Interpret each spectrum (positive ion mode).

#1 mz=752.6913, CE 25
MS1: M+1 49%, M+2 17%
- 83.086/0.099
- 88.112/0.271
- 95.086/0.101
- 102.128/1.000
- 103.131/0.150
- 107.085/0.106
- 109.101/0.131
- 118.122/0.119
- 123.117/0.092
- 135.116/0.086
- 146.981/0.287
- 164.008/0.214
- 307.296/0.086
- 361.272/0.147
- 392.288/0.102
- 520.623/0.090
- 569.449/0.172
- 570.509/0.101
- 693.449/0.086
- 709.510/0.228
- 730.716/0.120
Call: Small ions: 109.101 C8H13+, 102.128 C6H16N+, 88.112 C5H14N+. Ranked ion formulas (unconfirmed): C50H90NO3+ 0.44. RT 15.0 min.

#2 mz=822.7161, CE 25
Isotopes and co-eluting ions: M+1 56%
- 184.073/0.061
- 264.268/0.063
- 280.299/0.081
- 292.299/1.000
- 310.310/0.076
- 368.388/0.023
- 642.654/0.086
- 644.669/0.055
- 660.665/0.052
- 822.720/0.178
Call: Composition C50H96NO7+; not identified further. A better scan would help confirm this. RT 15.0 min.

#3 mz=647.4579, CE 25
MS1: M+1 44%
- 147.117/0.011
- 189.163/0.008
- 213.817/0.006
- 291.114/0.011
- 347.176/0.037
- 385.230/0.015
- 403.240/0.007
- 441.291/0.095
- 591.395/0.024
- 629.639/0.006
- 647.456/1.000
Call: [M+H]+ of C42H63O3P; a weak lead is Irgafos 168, CC(C)(C)c1ccc(OP(Oc2ccc(C(C)(C)C)cc2C(C)(C)C)Oc2ccc(C(C)(C)C)cc2C(C)(C)C)c(C(C)(C)C)c1 or something close to it. Estimated probability 0.54. RT 15.0 min.
Possible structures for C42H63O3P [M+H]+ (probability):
0.31 Irgafos 168, CC(C)(C)c1ccc(OP(Oc2ccc(C(C)(C)C)cc2C(C)(C)C)Oc2ccc(C(C)(C)C)cc2C(C)(C)C)c(C(C)(C)C)c1
0.07 tris(3,5-ditert-butylphenyl) phosphite, CC(C)(C)c1cc(OP(Oc2cc(C(C)(C)C)cc(C(C)(C)C)c2)Oc2cc(C(C)(C)C)cc(C(C)(C)C)c2)cc(C(C)(C)C)c1
0.62 none of these

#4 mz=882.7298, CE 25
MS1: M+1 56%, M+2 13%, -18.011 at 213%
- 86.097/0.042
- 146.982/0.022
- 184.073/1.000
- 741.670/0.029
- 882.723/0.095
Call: Ion C52H101NO7P+, likely [M+H]+ of C52H100NO7P; structure open. Likely class: Glycerophospholipids. Estimated probability 0.85. RT 15.1 min.

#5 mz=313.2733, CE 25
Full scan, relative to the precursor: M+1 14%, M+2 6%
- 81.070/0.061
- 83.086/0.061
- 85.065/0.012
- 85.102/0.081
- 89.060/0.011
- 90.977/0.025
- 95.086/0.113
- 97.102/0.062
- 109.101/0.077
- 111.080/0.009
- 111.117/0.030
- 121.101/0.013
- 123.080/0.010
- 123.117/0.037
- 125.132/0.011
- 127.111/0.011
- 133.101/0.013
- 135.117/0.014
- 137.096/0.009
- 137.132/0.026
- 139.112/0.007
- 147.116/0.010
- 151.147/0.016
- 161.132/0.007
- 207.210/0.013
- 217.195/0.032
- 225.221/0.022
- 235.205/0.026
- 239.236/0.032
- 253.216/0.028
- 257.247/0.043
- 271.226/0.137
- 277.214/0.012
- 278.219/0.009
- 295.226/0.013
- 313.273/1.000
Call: Composition C19H37O3+; not identified further. Estimated probability 1.00. RT 15.0 min.

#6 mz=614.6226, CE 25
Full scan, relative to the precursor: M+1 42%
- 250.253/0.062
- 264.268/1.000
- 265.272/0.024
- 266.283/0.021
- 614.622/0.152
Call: Ion formula probably C42H80NO+. Estimated probability 0.76. RT 15.0 min.

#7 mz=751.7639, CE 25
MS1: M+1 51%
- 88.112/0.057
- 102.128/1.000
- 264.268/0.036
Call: Small ions: 102.128 C6H16N+, 88.112 C5H14N+. Ranked ion formulas (unconfirmed): C48H99N2O3+ 0.45. RT 15.1 min.

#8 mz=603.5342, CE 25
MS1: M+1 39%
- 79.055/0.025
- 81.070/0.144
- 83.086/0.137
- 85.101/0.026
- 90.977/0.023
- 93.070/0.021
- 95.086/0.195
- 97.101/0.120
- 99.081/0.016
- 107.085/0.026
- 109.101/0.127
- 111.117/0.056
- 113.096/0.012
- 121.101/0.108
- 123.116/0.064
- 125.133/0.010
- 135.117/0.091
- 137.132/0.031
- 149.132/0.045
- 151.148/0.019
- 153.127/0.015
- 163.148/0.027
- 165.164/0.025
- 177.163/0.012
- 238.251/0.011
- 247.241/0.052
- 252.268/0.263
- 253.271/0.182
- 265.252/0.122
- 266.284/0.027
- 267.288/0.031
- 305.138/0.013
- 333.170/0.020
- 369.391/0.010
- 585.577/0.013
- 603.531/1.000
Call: Small ions: 95.086 C7H11+, 83.086 C6H11+, 81.070 C6H9+. RT 15.0 min.

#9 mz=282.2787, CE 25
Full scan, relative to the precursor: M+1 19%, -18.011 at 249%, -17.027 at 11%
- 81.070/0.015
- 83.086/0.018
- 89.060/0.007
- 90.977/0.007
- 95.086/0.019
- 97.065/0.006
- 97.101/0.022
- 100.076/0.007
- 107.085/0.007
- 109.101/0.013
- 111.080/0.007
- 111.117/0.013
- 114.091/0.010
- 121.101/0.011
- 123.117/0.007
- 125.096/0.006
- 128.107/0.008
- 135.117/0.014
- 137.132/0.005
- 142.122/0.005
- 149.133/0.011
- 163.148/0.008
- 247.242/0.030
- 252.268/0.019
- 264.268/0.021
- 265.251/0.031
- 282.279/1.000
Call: Precursor loses CH2O to 252.268, H2O + NH3 to 247.242. Composition C18H36NO+; not identified further. Estimated probability 1.00. RT 15.0 min.

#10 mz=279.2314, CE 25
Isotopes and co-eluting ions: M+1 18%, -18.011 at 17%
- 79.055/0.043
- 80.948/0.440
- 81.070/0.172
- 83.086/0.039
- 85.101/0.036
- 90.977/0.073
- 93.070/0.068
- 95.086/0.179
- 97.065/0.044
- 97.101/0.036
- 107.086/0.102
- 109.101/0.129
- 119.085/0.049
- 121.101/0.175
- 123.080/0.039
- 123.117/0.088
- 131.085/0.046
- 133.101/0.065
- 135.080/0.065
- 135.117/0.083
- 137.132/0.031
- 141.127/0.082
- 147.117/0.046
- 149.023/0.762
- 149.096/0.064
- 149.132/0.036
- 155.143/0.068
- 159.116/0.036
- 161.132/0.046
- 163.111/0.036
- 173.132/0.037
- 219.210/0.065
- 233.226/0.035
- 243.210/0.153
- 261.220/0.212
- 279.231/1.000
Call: Precursor loses 2 H2O to 243.210. Composition C18H31O2+; not identified further. RT 15.0 min.

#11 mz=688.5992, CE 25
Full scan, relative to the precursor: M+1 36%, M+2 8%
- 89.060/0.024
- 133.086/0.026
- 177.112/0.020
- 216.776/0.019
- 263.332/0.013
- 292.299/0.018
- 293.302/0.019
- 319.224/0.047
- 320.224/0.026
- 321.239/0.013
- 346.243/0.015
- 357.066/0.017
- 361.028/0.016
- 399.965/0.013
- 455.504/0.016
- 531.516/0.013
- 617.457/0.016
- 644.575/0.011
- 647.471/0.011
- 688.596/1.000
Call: Small ions: 133.086 C6H13O3+, 89.060 C4H9O2+. RT 15.0 min.

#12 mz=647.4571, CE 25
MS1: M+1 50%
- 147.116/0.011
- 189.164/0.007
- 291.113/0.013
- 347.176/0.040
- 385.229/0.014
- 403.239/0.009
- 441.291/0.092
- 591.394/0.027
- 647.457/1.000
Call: [M+H]+ of C42H63O3P; a weak lead is Irgafos 168, CC(C)(C)c1ccc(OP(Oc2ccc(C(C)(C)C)cc2C(C)(C)C)Oc2ccc(C(C)(C)C)cc2C(C)(C)C)c(C(C)(C)C)c1 or something close to it. Likely class: Benzene and substituted derivatives. Estimated probability 0.54. RT 15.1 min.
Possible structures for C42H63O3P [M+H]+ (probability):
0.31 Irgafos 168, CC(C)(C)c1ccc(OP(Oc2ccc(C(C)(C)C)cc2C(C)(C)C)Oc2ccc(C(C)(C)C)cc2C(C)(C)C)c(C(C)(C)C)c1
0.07 tris(3,5-ditert-butylphenyl) phosphite, CC(C)(C)c1cc(OP(Oc2cc(C(C)(C)C)cc(C(C)(C)C)c2)Oc2cc(C(C)(C)C)cc(C(C)(C)C)c2)cc(C(C)(C)C)c1
0.62 none of these

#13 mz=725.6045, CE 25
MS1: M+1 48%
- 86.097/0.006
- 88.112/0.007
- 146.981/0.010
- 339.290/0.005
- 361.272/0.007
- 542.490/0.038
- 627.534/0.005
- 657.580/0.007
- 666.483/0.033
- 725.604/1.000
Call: Small ions: 88.112 C5H14N+, 86.097 C5H12N+. RT 15.0 min.

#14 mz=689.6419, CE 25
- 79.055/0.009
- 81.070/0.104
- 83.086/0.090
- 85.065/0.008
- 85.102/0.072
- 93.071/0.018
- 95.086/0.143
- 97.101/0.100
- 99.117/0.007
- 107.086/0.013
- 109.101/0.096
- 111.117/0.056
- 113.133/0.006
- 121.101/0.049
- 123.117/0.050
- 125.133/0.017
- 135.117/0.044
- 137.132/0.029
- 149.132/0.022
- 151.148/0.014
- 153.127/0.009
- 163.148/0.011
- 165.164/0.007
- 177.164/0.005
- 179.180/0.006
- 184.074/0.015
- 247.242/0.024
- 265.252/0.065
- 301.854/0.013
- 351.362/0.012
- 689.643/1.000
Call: Ion C45H85O4+, likely [M+H-H2O]+ of C45H86O5; structure open. Estimated probability 0.88. The spectrum may be mixed. RT 15.1 min.

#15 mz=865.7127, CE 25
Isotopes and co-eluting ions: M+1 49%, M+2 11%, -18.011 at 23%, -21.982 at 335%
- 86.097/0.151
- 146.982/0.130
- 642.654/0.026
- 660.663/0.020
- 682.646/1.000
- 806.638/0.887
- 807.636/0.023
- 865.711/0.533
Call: Tentatively the lipid SM 44:1;O2 (C49H99N2O6P, [M+Na]+). Estimated probability 0.60. RT 15.0 min.

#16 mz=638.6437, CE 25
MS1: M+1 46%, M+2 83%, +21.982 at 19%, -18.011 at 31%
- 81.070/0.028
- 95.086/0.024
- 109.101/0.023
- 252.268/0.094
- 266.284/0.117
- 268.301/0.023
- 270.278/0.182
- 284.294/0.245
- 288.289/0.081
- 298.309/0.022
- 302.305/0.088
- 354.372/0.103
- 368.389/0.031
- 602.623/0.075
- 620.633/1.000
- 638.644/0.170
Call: Likely the lipid Cer 41:0;O2 (C41H83NO3, [M+H]+). Estimated probability 0.81. RT 15.1 min.

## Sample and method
Sample origin: Homo sapiens
MS platform: ABI Sciex 6600 TripleTOF
Sample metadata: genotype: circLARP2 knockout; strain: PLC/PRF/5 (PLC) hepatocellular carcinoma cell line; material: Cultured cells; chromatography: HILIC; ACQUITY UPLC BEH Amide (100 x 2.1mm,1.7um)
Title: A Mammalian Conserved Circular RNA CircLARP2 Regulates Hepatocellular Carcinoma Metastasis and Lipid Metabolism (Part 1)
